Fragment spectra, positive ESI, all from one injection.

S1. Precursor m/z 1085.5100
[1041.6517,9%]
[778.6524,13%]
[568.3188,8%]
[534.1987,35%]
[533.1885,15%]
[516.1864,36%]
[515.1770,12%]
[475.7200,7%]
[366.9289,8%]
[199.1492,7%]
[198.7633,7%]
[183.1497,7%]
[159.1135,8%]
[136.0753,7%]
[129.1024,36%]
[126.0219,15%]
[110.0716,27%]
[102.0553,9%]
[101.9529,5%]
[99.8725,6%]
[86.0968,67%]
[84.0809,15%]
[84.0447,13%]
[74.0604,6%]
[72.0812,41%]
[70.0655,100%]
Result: Small ions: 159.1135 C7H15N2O2+, 110.0716 C5H8N3+, 102.0553 C4H8NO2+, 86.0968 C5H12N+, 84.0809 C5H10N+, 84.0447 C4H6NO+, 74.0604 C3H8NO+, 72.0812 C4H10N+, 70.0655 C4H8N+. It comes off at 3.7 min.

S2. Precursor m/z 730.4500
[496.2588,3%]
[470.2953,5%] C17H40N7O8+
[357.2150,6%]
[324.2260,8%]
[261.1589,4%]
[260.1644,3%]
[249.1241,3%]
[243.1343,15%] C11H19N2O4+
[227.1755,3%]
[215.1395,13%] C10H19N2O3+
[211.1447,29%] C11H19N2O2+
[201.1231,11%] C9H17N2O3+
[199.1799,5%] C11H23N2O+
[197.1289,4%]
[183.1495,33%] C10H19N2O+
[159.0917,5%] C10H11N2+
[157.1342,3%]
[155.0811,10%] C7H11N2O2+
[147.0765,11%] C5H11N2O3+
[136.0755,4%]
[129.1024,25%]
[120.0812,27%] C8H10N+
[110.0716,17%] C5H8N3+
[104.0523,3%]
[102.0554,5%] C4H8NO2+
[101.0713,5%] C4H9N2O+
[87.1001,3%]
[87.0555,3%]
[86.0966,100%] C5H12N+
[84.0810,18%] C5H10N+
[84.0446,10%] C4H6NO+
[74.0603,3%]
[72.0812,28%] C4H10N+
[71.0688,3%]
[70.0655,79%] C4H8N+
[56.0500,4%]
Result: Best ion formula, uncertain: C37H60N7O8+. Another ion of the same compound would help confirm this. Confidence 0.62. It comes off at 3.7 min.

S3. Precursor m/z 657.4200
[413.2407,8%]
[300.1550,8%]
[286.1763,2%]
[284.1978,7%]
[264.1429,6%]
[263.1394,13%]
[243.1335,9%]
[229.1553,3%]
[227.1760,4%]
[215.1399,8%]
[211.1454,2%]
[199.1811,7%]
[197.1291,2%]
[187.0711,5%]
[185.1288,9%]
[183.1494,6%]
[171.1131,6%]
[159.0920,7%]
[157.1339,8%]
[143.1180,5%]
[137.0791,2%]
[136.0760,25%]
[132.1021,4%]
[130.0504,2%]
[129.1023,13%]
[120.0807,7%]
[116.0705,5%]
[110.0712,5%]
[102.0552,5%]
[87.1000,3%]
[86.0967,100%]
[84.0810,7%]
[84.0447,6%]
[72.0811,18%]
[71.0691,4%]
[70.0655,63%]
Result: Small ions: 171.1131 C8H15N2O2+, 159.0920 C10H11N2+, 157.1339 C8H17N2O+, 136.0760 C8H10NO+, 120.0807 C8H10N+, 116.0705 C5H10NO2+, 86.0967 C5H12N+, 84.0810 C5H10N+, 84.0447 C4H6NO+, 72.0811 C4H10N+, 70.0655 C4H8N+. It comes off at 3.7 min.

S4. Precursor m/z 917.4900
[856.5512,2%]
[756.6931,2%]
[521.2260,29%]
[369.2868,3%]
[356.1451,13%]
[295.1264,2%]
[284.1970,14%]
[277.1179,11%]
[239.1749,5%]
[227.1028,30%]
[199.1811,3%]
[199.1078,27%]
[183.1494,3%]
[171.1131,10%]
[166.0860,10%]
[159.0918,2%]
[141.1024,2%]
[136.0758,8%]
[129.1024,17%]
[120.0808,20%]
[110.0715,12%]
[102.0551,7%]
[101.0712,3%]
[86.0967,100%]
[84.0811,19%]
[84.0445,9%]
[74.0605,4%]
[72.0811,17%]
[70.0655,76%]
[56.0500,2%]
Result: Small ions: 171.1131 C8H15N2O2+, 136.0758 C8H10NO+, 120.0808 C8H10N+, 110.0715 C5H8N3+, 102.0551 C4H8NO2+, 86.0967 C5H12N+, 84.0811 C5H10N+, 84.0445 C4H6NO+, 72.0811 C4H10N+, 70.0655 C4H8N+. It comes off at 3.8 min.

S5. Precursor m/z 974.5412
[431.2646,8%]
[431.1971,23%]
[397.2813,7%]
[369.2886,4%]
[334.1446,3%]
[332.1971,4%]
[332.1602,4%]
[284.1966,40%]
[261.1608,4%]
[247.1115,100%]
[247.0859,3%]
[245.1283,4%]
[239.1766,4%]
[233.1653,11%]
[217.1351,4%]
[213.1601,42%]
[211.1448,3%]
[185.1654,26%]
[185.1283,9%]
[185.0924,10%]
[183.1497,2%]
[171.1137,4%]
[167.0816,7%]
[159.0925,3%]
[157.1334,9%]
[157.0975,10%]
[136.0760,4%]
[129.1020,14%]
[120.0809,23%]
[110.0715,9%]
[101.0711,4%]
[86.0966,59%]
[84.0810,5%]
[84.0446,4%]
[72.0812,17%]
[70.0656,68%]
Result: Small ions: 167.0816 C8H11N2O2+, 157.0975 C7H13N2O2+, 120.0809 C8H10N+, 110.0715 C5H8N3+, 86.0966 C5H12N+, 72.0812 C4H10N+, 70.0656 C4H8N+. It comes off at 3.8 min.

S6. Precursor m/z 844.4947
[758.8619,2%]
[725.6425,3%]
[615.2728,3%]
[614.6685,3%]
[315.1671,5%]
[297.1554,5%]
[286.1561,23%] C16H20N3O2+
[269.1597,3%]
[258.1604,13%] C15H20N3O+
[245.1314,3%]
[229.1176,4%]
[217.1365,3%]
[215.1407,4%]
[213.0875,3%]
[201.1235,4%]
[187.0868,11%] C11H11N2O+
[173.1285,4%] C8H17N2O2+
[171.1126,4%]
[159.0919,22%] C10H11N2+
[136.0759,12%] C8H10NO+
[132.0809,4%] C9H10N+
[130.0653,3%]
[129.1024,26%]
[127.0869,31%] C6H11N2O+
[126.0220,3%]
[120.0809,24%] C8H10N+
[110.0714,14%] C5H8N3+
[101.0711,3%]
[87.0555,3%]
[86.0966,100%] C5H12N+
[84.0810,27%] C5H10N+
[84.0447,15%] C4H6NO+
[74.0603,4%]
[72.0812,51%] C4H10N+
[70.0655,70%] C4H8N+
[56.0499,3%]
Result: Best ion formula, uncertain: C41H66N9O10+. Likely class: Polypeptides. A better scan would help confirm this. Confidence 0.88. It comes off at 3.8 min.

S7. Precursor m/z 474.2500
[456.2411,14%] C23H38NO6S+ (loss of H2O)
[438.2322,16%] C23H36NO5S+ (loss of 2 H2O)
[420.2213,6%] C23H34NO4S+ (loss of 3 H2O)
[299.1391,10%]
[291.1950,3%]
[289.2174,5%] C19H29O2+
[275.2007,3%]
[273.1857,7%] C18H25O2+
[263.2017,3%]
[207.1391,5%] C13H19O2+
[189.1283,3%]
[187.1451,3%]
[176.0378,9%] C6H10NO3S+
[175.1119,9%] C12H15O+
[157.1016,9%] C12H13+
[148.0429,85%] C5H10NO2S+
[146.0272,3%]
[134.0269,3%]
[132.0116,100%] C4H6NO2S+
[131.0862,5%] C10H11+
[131.0162,17%] C5H7O2S+
[121.1013,3%]
[120.0807,8%] C8H10N+
[105.0701,3%]
[102.0374,21%] C4H8NS+
[99.0808,14%] C6H11O+
[86.0966,45%] C5H12N+
[86.0060,10%] C3H4NS+
[85.0110,6%] C4H5S+
[84.0811,2%]
[84.0448,3%]
[81.0701,6%] C6H9+
[76.0218,7%] C2H6NS+
[72.0811,6%] C4H10N+
[71.0859,17%] C5H11+
[70.0655,20%] C4H8N+
Result: C23H40NO7S+; most likely C23H39NO7S as [M+H]+. No structure assigned. Confidence 0.83. It comes off at 3.8 min.

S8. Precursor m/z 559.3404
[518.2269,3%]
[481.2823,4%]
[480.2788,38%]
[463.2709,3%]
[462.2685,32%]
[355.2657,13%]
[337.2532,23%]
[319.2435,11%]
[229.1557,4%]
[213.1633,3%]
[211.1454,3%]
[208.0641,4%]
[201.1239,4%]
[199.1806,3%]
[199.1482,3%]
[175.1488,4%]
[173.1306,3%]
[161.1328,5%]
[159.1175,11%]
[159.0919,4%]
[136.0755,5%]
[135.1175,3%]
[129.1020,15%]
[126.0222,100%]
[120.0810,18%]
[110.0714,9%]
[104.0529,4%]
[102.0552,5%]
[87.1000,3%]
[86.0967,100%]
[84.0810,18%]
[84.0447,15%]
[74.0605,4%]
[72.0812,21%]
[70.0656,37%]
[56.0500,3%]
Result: Small ions: 161.1328 C12H17+, 159.1175 C12H15+, 120.0810 C8H10N+, 110.0714 C5H8N3+, 86.0967 C5H12N+, 84.0810 C5H10N+, 84.0447 C4H6NO+, 72.0812 C4H10N+, 70.0656 C4H8N+. It comes off at 3.8 min.

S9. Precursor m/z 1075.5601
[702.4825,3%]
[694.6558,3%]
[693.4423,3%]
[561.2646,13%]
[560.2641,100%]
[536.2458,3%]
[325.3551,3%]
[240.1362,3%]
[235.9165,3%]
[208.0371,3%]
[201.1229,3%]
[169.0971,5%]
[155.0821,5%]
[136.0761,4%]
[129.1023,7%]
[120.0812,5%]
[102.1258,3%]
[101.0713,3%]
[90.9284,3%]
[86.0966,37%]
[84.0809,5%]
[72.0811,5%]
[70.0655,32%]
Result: Small ions: 86.0966 C5H12N+, 84.0809 C5H10N+, 70.0655 C4H8N+. It comes off at 3.8 min.

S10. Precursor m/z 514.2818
[496.2733,10%] C26H42NO6S+ (loss of H2O)
[478.2630,22%] C26H40NO5S+ (loss of 2 H2O)
[461.2567,6%]
[460.2525,30%] C26H38NO4S+ (loss of 3 H2O)
[371.2596,8%] C24H35O3+
[354.2515,6%]
[353.2479,30%] C24H33O2+
[336.2404,16%]
[335.2374,100%] C24H31O+
[317.2267,37%] C24H29+
[307.2427,8%] C23H31+
[279.1740,6%] C20H23O+
[253.1588,17%] C18H21O+
[249.1643,7%] C19H21+
[235.1479,18%] C18H19+
[227.1436,26%] C16H19O+
[225.1646,8%] C17H21+
[223.1481,4%] C17H19+
[211.1477,7%] C16H19+
[209.1326,16%] C16H17+
[208.0641,10%] C7H14NO4S+
[199.1487,12%] C15H19+
[197.1324,7%] C15H17+
[185.1325,8%] C14H17+
[183.1164,8%] C14H15+
[159.1173,6%] C12H15+
[157.1013,10%] C12H13+
[129.1024,7%]
[126.0222,73%] C2H8NO3S+
[120.0809,9%] C8H10N+
[95.0856,7%] C7H11+
[86.0966,45%] C5H12N+
[84.0809,7%] C5H10N+
[84.0443,7%] C4H6NO+
[72.0811,13%] C4H10N+
[70.0654,21%] C4H8N+
Result: [M+H]+ of C26H43NO7S; best candidate, uncertain: 7-oxo-taurodeoxycholate, CC(CCC(=O)NCCS(=O)(=O)O)C1CCC2C3C(=O)CC4CC(O)CCC4(C)C3CC(O)C12C. Likely class: Steroids and steroid derivatives. Confidence 0.54. It comes off at 3.8 min.
Candidates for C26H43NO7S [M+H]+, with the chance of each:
7-oxo-taurodeoxycholate, CC(CCC(=O)NCCS(=O)(=O)O)C1CCC2C3C(=O)CC4CC(O)CCC4(C)C3CC(O)C12C: 54%
other: 46%

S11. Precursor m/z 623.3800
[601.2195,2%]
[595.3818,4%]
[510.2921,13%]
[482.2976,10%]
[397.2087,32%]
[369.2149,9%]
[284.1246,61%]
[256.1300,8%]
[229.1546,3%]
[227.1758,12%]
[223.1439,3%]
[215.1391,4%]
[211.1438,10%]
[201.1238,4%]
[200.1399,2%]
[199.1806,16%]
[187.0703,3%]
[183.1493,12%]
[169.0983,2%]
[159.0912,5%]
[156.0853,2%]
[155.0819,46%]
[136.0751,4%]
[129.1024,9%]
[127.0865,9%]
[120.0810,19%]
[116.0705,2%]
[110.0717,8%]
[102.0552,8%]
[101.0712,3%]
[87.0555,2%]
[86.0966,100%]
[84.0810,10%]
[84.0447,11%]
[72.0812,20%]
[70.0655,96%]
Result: Small ions: 155.0819 C7H11N2O2+, 127.0865 C6H11N2O+, 120.0810 C8H10N+, 110.0717 C5H8N3+, 102.0552 C4H8NO2+, 86.0966 C5H12N+, 84.0810 C5H10N+, 84.0447 C4H6NO+, 72.0812 C4H10N+, 70.0655 C4H8N+. Candidate ion formulas, none certain: C35H51N4O6+ (93% of fragment height). It comes off at 3.7 min.

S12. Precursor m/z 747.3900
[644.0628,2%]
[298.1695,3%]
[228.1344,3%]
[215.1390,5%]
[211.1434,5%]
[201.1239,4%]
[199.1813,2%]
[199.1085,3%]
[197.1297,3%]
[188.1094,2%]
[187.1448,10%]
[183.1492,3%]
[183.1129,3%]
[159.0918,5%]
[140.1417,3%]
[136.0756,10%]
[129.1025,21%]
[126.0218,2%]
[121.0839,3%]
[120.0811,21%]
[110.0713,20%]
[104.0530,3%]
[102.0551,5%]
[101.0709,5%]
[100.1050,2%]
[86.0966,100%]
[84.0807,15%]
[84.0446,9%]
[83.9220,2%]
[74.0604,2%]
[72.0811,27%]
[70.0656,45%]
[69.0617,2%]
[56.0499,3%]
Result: Small ions: 136.0756 C8H10NO+, 120.0811 C8H10N+, 110.0713 C5H8N3+, 86.0966 C5H12N+, 84.0807 C5H10N+, 84.0446 C4H6NO+, 72.0811 C4H10N+, 70.0656 C4H8N+. It comes off at 3.8 min.

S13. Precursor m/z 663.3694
[663.3697,100%] precursor
[551.2877,3%]
[550.2863,44%]
[532.2748,3%]
[520.2734,3%]
[453.2324,15%]
[407.2290,23%]
[354.1653,12%]
[350.2061,8%] C16H29N3NaO4+
[336.1538,4%] C14H23N3NaO5+
[308.1594,17%] C13H23N3NaO4+
[302.1506,5%] C16H20N3O3+
[263.1416,2%]
[223.0690,9%] C8H12N2NaO4+
[213.1595,3%]
[183.1494,4%]
[173.1285,4%]
[159.0911,3%]
[136.0761,8%] C8H10NO+
[129.1023,26%]
[120.0810,21%] C8H10N+
[110.0715,15%] C5H8N3+
[104.0530,3%]
[102.0548,4%] C4H8NO2+
[101.0708,3%]
[87.1000,4%]
[87.0554,3%]
[86.0966,82%] C5H12N+
[84.0811,27%] C5H10N+
[84.0445,10%] C4H6NO+
[74.0604,7%] C3H8NO+
[72.0812,29%] C4H10N+
[71.0687,3%]
[70.0655,93%] C4H8N+
[69.0701,2%]
[56.0500,3%]
Result: C30H52N6NaO9+; most likely C30H52N6O9 as [M+Na]+. No structure assigned. Another ion of the same compound would help confirm this. Confidence 0.75. It comes off at 3.8 min.

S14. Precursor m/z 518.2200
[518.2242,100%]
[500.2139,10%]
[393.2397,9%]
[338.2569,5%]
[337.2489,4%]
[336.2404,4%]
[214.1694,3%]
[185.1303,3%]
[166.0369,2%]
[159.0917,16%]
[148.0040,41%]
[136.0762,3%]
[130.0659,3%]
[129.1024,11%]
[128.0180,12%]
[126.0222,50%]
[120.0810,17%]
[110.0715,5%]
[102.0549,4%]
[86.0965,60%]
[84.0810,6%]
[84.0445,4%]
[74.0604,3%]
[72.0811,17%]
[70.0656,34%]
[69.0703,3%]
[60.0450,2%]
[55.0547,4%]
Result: Small ions: 159.0917 C10H11N2+, 136.0762 C8H10NO+, 130.0659 C9H8N+, 120.0810 C8H10N+, 110.0715 C5H8N3+, 102.0549 C4H8NO2+, 86.0965 C5H12N+, 84.0810 C5H10N+, 84.0445 C4H6NO+, 72.0811 C4H10N+, 70.0656 C4H8N+, 55.0547 C4H7+. It comes off at 3.8 min.

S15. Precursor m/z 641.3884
[413.2420,4%]
[314.1710,29%] C14H24N3O5+
[296.1602,15%] C14H22N3O4+
[286.1759,7%] C13H24N3O4+
[268.1659,5%] C13H22N3O3+
[229.1552,21%] C11H21N2O3+
[229.1192,3%]
[201.1237,20%] C9H17N2O3+
[201.0875,9%] C8H13N2O4+
[183.1499,5%] C10H19N2O+
[183.0765,7%] C8H11N2O3+
[173.1289,4%]
[145.0975,7%] C6H13N2O2+
[141.1025,3%]
[129.1024,13%]
[120.0811,12%] C8H10N+
[110.0716,7%] C5H8N3+
[102.0549,6%] C4H8NO2+
[101.0711,3%]
[87.0999,3%]
[86.0966,100%] C5H12N+
[84.0810,12%] C5H10N+
[84.0448,5%] C4H6NO+
[74.0603,5%] C3H8NO+
[72.0812,16%] C4H10N+
[70.0655,49%] C4H8N+
[60.0449,6%] C2H6NO+
Result: C30H53N6O9+; most likely C30H52N6O9 as [M+H]+. No structure assigned. Confidence 0.79. It comes off at 3.8 min.

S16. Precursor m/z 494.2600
[494.2570,25%] precursor
[476.2482,27%] C26H38NO5S+ (loss of H2O)
[458.2363,7%] C26H36NO4S+ (loss of 2 H2O)
[369.2435,7%] C24H33O3+
[351.2328,51%] C24H31O2+
[334.2274,5%]
[333.2212,48%] C24H29O+
[315.2116,8%] C24H27+
[305.2261,5%] C23H29+
[268.1657,7%]
[251.1030,5%]
[227.1764,7%]
[227.1432,12%] C16H19O+
[223.1091,20%]
[210.1368,5%]
[209.1328,76%] C16H17+
[208.0647,13%] C7H14NO4S+
[199.1810,7%]
[199.1480,7%] C15H19+
[197.1316,5%]
[187.1454,6%]
[157.1020,5%] C12H13+
[155.0822,7%]
[145.1016,4%] C11H13+
[136.0755,8%] C8H10NO+
[129.1025,6%]
[126.0221,50%] C2H8NO3S+
[120.0811,18%] C8H10N+
[110.0716,14%]
[102.0554,5%] C4H8NO2+
[95.0860,4%] C7H11+
[86.0966,100%] C5H12N+
[84.0810,7%] C5H10N+
[84.0447,20%] C4H6NO+
[72.0812,20%] C4H10N+
[70.0654,52%] C4H8N+
Result: Best ion formula, uncertain: C26H40NO6S+. Likely class: Steroids and steroid derivatives. Confidence 0.75. It comes off at 3.7 min.

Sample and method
Sample origin: Mus musculus
Mass spectrometer: Q Exactive
Method: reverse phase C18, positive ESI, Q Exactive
Extract: methanol-water (1:1)
Title: ABX 3D Mouse Plates 1-16
